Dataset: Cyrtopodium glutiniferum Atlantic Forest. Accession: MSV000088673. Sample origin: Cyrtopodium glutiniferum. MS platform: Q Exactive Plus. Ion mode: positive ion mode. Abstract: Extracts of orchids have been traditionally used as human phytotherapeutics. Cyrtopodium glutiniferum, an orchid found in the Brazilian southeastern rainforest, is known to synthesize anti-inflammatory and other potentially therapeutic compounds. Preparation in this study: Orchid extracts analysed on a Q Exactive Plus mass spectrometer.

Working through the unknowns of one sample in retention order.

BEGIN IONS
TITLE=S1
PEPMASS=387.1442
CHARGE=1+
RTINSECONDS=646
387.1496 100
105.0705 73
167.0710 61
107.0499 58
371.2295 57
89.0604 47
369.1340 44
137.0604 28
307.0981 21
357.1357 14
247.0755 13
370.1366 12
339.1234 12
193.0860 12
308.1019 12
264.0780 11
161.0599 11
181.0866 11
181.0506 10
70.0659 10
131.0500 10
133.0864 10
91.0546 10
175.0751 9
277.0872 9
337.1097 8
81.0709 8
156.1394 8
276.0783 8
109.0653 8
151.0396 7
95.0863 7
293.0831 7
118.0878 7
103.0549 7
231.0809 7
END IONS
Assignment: Mass differences fit H2O to 369.1340, CH2O to 357.1357. Fragments with one fitting formula: 156.1394 C9H18NO+, 137.0604 C8H9O2+, 133.0864 C6H13O3+, 109.0653 C7H9O+, 107.0499 C7H7O+, 105.0705 C8H9+, 103.0549 C8H7+, 95.0863 C7H11+, 91.0546 C7H7+, 89.0604 C4H9O2+, 70.0659 C4H8N+. No formula scored well. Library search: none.

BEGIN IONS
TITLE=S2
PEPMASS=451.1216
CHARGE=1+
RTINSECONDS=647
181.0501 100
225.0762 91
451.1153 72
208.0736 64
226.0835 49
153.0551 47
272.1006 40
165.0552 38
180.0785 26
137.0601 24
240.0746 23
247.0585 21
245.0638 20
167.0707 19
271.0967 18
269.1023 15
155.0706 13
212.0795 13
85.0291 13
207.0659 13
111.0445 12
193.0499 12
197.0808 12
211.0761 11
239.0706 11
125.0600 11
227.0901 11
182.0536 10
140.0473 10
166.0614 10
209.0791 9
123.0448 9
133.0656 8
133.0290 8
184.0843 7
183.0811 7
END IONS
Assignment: Fragments with one fitting formula: 153.0551 C8H9O3+, 125.0600 C7H9O2+, 123.0448 C7H7O2+, 111.0445 C6H7O2+, 85.0291 C4H5O2+. No formula scored well. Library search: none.

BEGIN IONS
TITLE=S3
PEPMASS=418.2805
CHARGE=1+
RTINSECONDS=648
211.1698 100 C13H23O2+
109.1018 24 C8H13+
135.1173 23 C10H15+
193.1593 15 C13H21O+
212.1733 14
175.1488 11 C13H19+
119.0860 8 C9H11+
95.0862 6 C7H11+
133.1017 6 C10H13+
137.0965 5 C9H13O+
373.2230 4
123.0812 4
107.0862 3
151.1486 3
418.2811 3 C21H40NO7+ precursor
121.1017 3
81.0706 3
137.0602 3
136.1208 3
191.0706 3
151.1123 2
194.1626 2
109.0656 2
123.1171 2
83.0498 2
END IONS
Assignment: Ion C21H40NO7+, likely [M+NH4]+ of C21H36O7; structure open. (p = 0.89)

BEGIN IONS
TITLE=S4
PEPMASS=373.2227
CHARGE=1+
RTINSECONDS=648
211.1698 100 C13H23O2+
109.1018 55 C8H13+
135.1173 45 C10H15+
193.1593 30 C13H21O+
175.1488 20 C13H19+
95.0862 19 C7H11+
177.0551 17 C10H9O3+
119.0861 16 C9H11+
212.1732 15
145.0289 14 C9H5O2+
133.1016 12 C10H13+
137.0603 11 C8H9O2+
81.0705 10 C6H9+
137.0966 10 C9H13O+
201.0552 10 C12H9O3+
107.0861 9 C8H11+
151.1486 8 C11H19+
83.0497 8 C5H7O+
109.0655 7 C7H9O+
123.0809 7 C8H11O+
67.0551 7 C5H7+
121.1016 7 C9H13+
69.0707 7 C5H9+
117.0341 6 C8H5O+
151.1120 6 C10H15O+
194.1621 5
85.0289 5 C4H5O2+
136.1204 5
93.0704 4 C7H9+
107.0496 4 C7H7O+
123.1171 4 C9H15+
110.1050 4
149.0599 4
69.0341 4
325.1074 4
149.1329 4
END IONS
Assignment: Ion C19H33O7+, likely [M+H]+ of C19H32O7; structure open. (p = 0.95).
Possible structures for C19H32O7 [M+H]+ (probability): CC1=CC(=O)CC(C)(C)C1CCC(C)OC1OC(CO)C(O)C(O)C1O, p=0.12; not listed, p=0.88

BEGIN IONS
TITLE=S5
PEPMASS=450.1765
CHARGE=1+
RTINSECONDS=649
271.0973 100 C16H15O4+
181.0500 82 C9H9O4+
225.0762 73 C11H13O5+
239.0708 58 C15H11O3+
208.0735 54 C11H12O4+•
211.0760 41 C14H11O2+
153.0551 39 C8H9O3+
226.0843 39 C11H14O5+•
183.0808 29 C13H11O+
165.0550 28 C9H9O3+
272.1003 22
85.0292 20 C4H5O2+
180.0784 19 C10H12O3+•
137.0602 19 C8H9O2+
165.0702 19 C13H9+
155.0708 14 C8H11O3+
167.0706 13 C9H11O3+
193.0654 13 C14H9O+
269.1029 12 C13H17O6+
240.0749 12
207.0657 11 C11H11O4+
288.2544 11
86.0971 10
197.0812 10 C10H13O4+
212.0799 10
111.0446 9 C6H7O2+
193.0497 8 C10H9O4+
247.0583 8
177.0552 8 C10H9O3+
133.0289 8 C8H5O2+
97.0290 8 C5H5O2+
227.0919 7 C11H15O5+
123.0444 7 C7H7O2+
107.0496 6 C7H7O+
166.0621 6
401.1223 6
END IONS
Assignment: Ion C22H28NO9+, likely [M+NH4]+ of C22H24O9; structure open. (p = 0.78)

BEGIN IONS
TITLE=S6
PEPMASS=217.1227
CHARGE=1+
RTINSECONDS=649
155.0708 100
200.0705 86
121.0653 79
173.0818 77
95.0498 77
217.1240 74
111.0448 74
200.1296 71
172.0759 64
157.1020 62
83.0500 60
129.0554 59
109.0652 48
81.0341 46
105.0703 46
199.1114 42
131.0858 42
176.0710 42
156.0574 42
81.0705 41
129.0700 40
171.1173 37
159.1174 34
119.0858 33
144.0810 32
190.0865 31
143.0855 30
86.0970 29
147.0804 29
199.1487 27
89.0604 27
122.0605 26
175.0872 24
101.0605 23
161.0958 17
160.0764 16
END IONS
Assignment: Mass differences fit CH2O2 to 171.1173, C2H4O2 to 157.1020. Fragments with one fitting formula: 171.1173 C13H15+, 159.1174 C12H15+, 157.1020 C12H13+, 131.0858 C10H11+, 121.0653 C8H9O+, 119.0858 C9H11+, 111.0448 C6H7O2+, 109.0652 C7H9O+, 105.0703 C8H9+, 95.0498 C6H7O+, 86.0970 C5H12N+, 83.0500 C5H7O+, 81.0705 C6H9+, 81.0341 C5H5O+. No formula scored well. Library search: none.

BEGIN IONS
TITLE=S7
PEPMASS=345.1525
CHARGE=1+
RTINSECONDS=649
345.1537 100 C14H26NaO8+ precursor
107.0498 91 C7H7O+
291.1967 44
327.0959 23
81.0707 18 C6H9+
137.0605 15 C8H9O2+
309.2073 13
99.0812 12 C6H11O+
93.0707 10 C7H9+
299.1039 10
109.0656 9 C7H9O+
69.0706 9 C5H9+
95.0862 9 C7H11+
107.0864 9 C8H11+
309.0894 8
109.1020 8 C8H13+
97.1020 8 C7H13+
327.2197 7
95.0499 7 C6H7O+
121.0659 7 C8H9O+
273.1846 6
91.0551 5 C7H7+
97.0657 5 C6H9O+
121.1021 5 C9H13+
185.0431 5 C6H10NaO5+
123.0811 4 C8H11O+
328.1009 4
79.0551 4 C6H7+
183.0997 4 C8H16NaO3+
125.0968 4 C8H13O+
67.0552 4 C5H7+
149.0973 4 C10H13O+
81.0343 3
328.2111 3
131.0863 3
113.0602 3
END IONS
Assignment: Ion C14H26NaO8+, likely [M+Na]+ of C14H26O8; structure open. (p = 0.82)

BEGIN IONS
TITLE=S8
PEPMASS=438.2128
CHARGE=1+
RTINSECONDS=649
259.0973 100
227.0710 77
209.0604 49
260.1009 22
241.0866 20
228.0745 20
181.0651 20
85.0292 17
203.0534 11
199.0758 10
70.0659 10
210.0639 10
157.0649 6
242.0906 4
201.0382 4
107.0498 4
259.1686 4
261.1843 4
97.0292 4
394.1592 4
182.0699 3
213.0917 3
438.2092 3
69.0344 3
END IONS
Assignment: Fragments with one fitting formula: 85.0292 C4H5O2+, 70.0659 C4H8N+. No formula scored well. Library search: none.

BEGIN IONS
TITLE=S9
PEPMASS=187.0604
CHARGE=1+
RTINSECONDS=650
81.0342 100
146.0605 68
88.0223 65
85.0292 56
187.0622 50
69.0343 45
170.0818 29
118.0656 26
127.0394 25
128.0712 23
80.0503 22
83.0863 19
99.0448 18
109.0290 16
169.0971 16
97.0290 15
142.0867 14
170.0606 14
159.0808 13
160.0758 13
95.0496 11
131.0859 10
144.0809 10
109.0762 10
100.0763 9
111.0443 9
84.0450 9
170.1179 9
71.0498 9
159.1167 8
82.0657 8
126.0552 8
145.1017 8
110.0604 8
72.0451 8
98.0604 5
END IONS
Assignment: The ion is C8H11O5+.

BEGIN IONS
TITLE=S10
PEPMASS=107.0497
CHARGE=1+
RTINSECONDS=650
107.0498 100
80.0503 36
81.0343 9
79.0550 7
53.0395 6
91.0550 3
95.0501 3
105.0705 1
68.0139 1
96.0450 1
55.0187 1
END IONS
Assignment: The ion is C7H7O+.

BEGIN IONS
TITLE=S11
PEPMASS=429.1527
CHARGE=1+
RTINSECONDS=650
429.1532 100 C21H26NaO8+ precursor
232.0712 47 C11H13NaO4+•
233.0748 6
217.0478 4 C10H10NaO4+
END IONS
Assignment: Tentatively COc1cc(C(O)C(CO)Oc2c(OC)cc(C=CCO)cc2OC)ccc1O (C21H26O8, [M+Na]+). (p = 0.60).
Possible structures for C21H26O8 [M+Na]+ (probability): COc1cc(C(O)C(CO)Oc2c(OC)cc(C=CCO)cc2OC)ccc1O, p=0.60; COc1ccc(C(O)C(CO)Oc2c(OC)cc(C=CCO)cc2OC)cc1O, p=0.04; not listed, p=0.36

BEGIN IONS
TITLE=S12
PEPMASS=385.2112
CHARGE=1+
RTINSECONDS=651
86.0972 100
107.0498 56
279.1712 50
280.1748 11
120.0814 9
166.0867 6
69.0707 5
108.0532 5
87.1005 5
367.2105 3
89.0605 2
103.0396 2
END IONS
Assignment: Fragments with one fitting formula: 120.0814 C8H10N+, 107.0498 C7H7O+, 86.0972 C5H12N+, 69.0707 C5H9+. No formula scored well. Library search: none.

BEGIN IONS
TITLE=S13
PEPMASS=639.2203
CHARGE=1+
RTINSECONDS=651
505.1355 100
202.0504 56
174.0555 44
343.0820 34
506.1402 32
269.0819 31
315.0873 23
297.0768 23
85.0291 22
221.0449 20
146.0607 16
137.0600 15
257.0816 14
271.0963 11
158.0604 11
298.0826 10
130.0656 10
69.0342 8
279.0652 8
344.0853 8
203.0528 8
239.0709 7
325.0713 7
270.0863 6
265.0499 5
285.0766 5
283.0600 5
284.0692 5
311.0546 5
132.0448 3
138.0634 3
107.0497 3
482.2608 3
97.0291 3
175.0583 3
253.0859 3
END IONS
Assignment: Fragments with one fitting formula: 130.0656 C9H8N+, 85.0291 C4H5O2+, 69.0342 C4H5O+. No formula scored well. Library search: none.

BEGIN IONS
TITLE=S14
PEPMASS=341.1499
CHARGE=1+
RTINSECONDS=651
137.0601 100 C8H9O2+
188.0710 41 C11H10NO2+
324.1230 18
146.0605 13 C9H8NO+
138.0635 9
85.0290 9 C4H5O2+
163.0601 9
205.0978 9 C11H13N2O2+
107.0497 9 C7H7O+
166.0867 7 C9H12NO2+
133.0291 7 C8H5O2+
161.0601 6 C10H9O2+
145.0501 6 C6H9O4+
189.0743 5
323.1840 3
175.0760 3
95.0862 3
127.0392 3
121.0653 3
309.1126 3
167.0702 3
311.1279 2
281.1155 2
300.1231 2
163.0395 2
325.1207 2
249.0921 2
187.0758 2
END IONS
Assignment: Likely COc1cc(CNC(Cc2c[nH]c3ccccc23)C(=O)O)ccc1O or a close isomer (C19H20N2O4, [M+H]+). (p = 0.82).
Possible structures for C19H20N2O4 [M+H]+ (probability): COc1cc(CNC(Cc2c[nH]c3ccccc23)C(=O)O)ccc1O, p=0.23; not listed, p=0.77

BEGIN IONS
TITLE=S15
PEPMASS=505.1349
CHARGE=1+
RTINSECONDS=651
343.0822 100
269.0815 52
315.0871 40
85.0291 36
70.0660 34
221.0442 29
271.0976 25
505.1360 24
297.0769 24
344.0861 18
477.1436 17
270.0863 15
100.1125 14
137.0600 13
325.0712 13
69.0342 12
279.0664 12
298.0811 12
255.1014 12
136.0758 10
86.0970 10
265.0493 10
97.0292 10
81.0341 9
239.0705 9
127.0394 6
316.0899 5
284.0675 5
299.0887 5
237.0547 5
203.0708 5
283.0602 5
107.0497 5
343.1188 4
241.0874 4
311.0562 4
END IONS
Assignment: Mass differences fit C6H10O5 to 343.0822, C6H12O6 to 325.0712. Fragments with one fitting formula: 127.0394 C6H7O3+, 100.1125 C6H14N+, 97.0292 C5H5O2+, 86.0970 C5H12N+, 85.0291 C4H5O2+, 81.0341 C5H5O+, 69.0342 C4H5O+. No formula scored well. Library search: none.

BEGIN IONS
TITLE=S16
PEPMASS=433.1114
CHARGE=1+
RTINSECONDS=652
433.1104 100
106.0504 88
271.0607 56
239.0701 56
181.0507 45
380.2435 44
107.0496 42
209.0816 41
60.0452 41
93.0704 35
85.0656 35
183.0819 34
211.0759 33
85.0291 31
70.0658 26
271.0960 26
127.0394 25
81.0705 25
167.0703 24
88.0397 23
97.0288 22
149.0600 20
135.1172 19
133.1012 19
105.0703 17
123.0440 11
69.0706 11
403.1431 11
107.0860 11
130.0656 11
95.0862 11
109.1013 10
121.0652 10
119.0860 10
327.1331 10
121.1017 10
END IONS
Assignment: Fragments with one fitting formula: 135.1172 C10H15+, 130.0656 C9H8N+, 127.0394 C6H7O3+, 121.1017 C9H13+, 121.0652 C8H9O+, 119.0860 C9H11+, 109.1013 C8H13+, 107.0860 C8H11+, 107.0496 C7H7O+, 106.0504 C3H8NO3+, 105.0703 C8H9+, 97.0288 C5H5O2+, 95.0862 C7H11+, 93.0704 C7H9+, 88.0397 C3H6NO2+, 85.0656 C5H9O+, 85.0291 C4H5O2+, 81.0705 C6H9+, 70.0658 C4H8N+, 69.0706 C5H9+. No formula scored well. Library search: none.
